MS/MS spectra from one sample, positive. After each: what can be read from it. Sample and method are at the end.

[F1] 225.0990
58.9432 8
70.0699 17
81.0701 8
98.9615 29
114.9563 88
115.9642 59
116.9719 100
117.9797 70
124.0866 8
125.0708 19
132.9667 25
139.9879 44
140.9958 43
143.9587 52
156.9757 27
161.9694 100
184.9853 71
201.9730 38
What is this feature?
Reads as inorganic or metal-containing ion. A better scan would help confirm this. Eluted at 558 s.

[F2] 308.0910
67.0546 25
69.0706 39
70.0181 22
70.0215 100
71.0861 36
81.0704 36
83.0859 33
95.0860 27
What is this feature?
Best ion formula, uncertain: C18H14NO4+. A better scan would help confirm this. Eluted at 558 s.

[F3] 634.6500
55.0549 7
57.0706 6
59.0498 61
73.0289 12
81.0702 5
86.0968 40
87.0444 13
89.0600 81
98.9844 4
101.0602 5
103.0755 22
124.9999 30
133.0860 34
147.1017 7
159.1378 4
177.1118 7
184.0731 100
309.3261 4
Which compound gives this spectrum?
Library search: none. No confident formula. Low-mass fragments fit 89.0600 C4H9O2+, 87.0444 C4H7O2+, 86.0968 C5H12N+, 73.0289 C3H5O2+, 59.0498 C3H7O+, 57.0706 C4H9+, 55.0549 C4H7+. Eluted at 558 s.

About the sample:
Organism: Papio
Acquired on: Q Exactive
Preparation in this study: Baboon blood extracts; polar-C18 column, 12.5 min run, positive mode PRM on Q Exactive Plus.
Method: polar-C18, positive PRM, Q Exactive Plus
Material: blood
Title: Massive UTEP BB Pos PRM 04192019
Repository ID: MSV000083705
